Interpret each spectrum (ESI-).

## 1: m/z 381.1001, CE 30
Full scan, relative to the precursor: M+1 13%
381.100/100 (precursor);301.143/29 (C18H21O4- (loss of SO3));301.072/20 (C16H13O6- (loss of C2H8OS));273.076/19 (C15H13O5-);255.147/2;255.114/4;253.131/1;179.034/6 (C9H7O4-);121.029/2 (C7H5O2-);80.965/3 (HO3S-);79.957/2
Annotation?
Likely formula C18H22O7S ([M-H]-, ion C18H21O7S-). A better scan would help confirm this. Elutes at 3.9 min.

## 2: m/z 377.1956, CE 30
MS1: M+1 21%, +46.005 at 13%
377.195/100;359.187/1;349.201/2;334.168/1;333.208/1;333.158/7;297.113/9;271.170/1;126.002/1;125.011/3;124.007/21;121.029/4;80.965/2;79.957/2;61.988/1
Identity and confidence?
Tentative composition C21H29O6-. Another ion of the same compound would help confirm this. Elutes at 3.9 min.

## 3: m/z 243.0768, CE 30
225.113/63;207.102/15;204.026/11;199.133/38;199.087/7 (C12H11N2O- (loss of CO2));183.102/36;181.123/24;168.045/11 (C11H6NO- (loss of C2H5NO2));142.066/82 (C10H8N-);139.112/33;100.004/67 (C3H2NO3-);99.009/12 (C4H3O3-);80.965/10;79.957/5;74.025/11 (C2H4NO2-);59.014/100 (C2H3O2-);57.034/8 (C3H5O-)
Which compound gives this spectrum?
Tentative composition C13H11N2O3-. This spectrum alone may not be enough to confirm it. The spectrum may be mixed. Elutes at 3.9 min.
Chance of each structure for C13H12N2O3 [M-H]-: Indolyl-3-acryloylglycine, O=C(O)CNC(=O)C=Cc1c[nH]c2ccccc12: 20%; 2-[3-(1H-indol-2-yl)prop-2-enoylamino]acetic acid, O=C(O)CNC(=O)C=Cc1cc2ccccc2[nH]1: 15%; 2-[(2-quinolin-2-ylacetyl)amino]acetic acid, O=C(O)CNC(=O)Cc1ccc2ccccc2n1: 6%; 5-[(1R)-1-(1H-indol-3-yl)ethyl]-1,3-oxazolidine-2,4-dione, CC(c1c[nH]c2ccccc12)C1OC(=O)NC1=O: 5%; not listed: 54%

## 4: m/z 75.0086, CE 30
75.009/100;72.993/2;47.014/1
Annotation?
Ion formula C2H3O3-; adduct and structure open. A better scan would help confirm this. Elutes at 3.9 min.

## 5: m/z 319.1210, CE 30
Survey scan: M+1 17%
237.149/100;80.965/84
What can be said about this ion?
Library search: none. Ranked ion formulas (unconfirmed): C14H23O6S- (67% of fragment height). Elutes at 3.9 min.

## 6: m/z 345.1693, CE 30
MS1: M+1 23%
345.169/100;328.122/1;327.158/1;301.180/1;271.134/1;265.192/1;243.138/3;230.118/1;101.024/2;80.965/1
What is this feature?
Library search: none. Ranked ion formulas (unconfirmed): C20H25O5- (53% of fragment height). Top candidate: [M-H]- of C20H26O5. Under C20H25O5-: fragments: 301.180 C19H25O3-, 271.134 C17H19O3-, 243.138 C16H19O2-, 101.024 C4H5O3-. Mass differences fit H2O to 327.158, CO2 to 301.180. Elutes at 4.0 min.

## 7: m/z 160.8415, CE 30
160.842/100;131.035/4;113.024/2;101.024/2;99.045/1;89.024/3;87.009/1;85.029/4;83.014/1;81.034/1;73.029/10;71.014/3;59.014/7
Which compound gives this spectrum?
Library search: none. Formula: undetermined. Elutes at 4.0 min.

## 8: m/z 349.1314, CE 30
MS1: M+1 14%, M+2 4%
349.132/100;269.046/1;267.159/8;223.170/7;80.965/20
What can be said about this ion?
Tentative composition C15H23O9-. What was isolated is the M+2 isotope of that ion. Elutes at 4.0 min.

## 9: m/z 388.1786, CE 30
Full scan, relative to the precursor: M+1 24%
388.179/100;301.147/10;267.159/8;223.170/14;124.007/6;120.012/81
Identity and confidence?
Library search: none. Ranked ion formulas (unconfirmed): C18H30NO6S- (81% of fragment height). Top candidate: [M-H]- of C18H31NO6S. Under C18H30NO6S-: fragment formulas: 301.147 C15H25O4S-, 267.159 C15H23O4-, 223.170 C14H23O2-, 124.007 C2H6NO3S-, 120.012 C3H6NO2S-. Elutes at 4.0 min.

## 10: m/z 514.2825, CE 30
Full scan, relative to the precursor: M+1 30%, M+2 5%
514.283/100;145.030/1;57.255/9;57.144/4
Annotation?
Tentative composition C26H44NO7S-. A better scan would help confirm this. Elutes at 4.0 min.

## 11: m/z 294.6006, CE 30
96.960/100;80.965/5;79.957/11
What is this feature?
Reads as inorganic or metal-containing ion. A better scan would help confirm this. Elutes at 4.0 min.

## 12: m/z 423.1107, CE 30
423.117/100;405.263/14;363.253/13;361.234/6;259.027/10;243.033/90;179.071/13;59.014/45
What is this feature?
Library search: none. Ranked ion formulas (unconfirmed): C22H20N2O5P- (70% of fragment height). The spectrum may be mixed. Elutes at 4.0 min.

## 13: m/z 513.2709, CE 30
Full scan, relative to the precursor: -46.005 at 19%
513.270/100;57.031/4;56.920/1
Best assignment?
Tentative composition C26H41O10-. Another ion of the same compound would help confirm this. Elutes at 4.0 min.

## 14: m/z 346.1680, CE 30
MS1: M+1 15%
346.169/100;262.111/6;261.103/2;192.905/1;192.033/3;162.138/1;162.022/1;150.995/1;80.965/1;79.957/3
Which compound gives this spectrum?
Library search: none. Ranked ion formulas (unconfirmed): C16H28NO5S- (80% of fragment height). Elutes at 4.0 min.

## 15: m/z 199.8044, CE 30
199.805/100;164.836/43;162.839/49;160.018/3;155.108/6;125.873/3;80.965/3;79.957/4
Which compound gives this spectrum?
Reads as inorganic or metal-containing ion. Elutes at 4.0 min.

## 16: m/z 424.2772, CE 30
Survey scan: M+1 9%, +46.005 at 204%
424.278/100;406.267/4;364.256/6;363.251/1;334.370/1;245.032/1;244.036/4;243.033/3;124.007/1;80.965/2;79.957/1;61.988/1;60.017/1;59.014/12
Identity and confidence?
Ion formula C24H39O6-; adduct and structure open. What was isolated is the M+1 isotope of that ion. Elutes at 4.0 min.

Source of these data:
Sample origin: Mus musculus
Mass spectrometer: Thermo Orbitrap Exploris 120
Study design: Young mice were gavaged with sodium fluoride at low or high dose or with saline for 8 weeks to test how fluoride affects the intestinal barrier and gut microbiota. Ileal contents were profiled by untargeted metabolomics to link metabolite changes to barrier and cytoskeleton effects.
Time: 8 weeks
Extract: 80% methanol-water
Dose: 12 mg/kg
Material: ileal contents
Treatment: sodium fluoride (gavage)
Strain: C57BL/6J
Title: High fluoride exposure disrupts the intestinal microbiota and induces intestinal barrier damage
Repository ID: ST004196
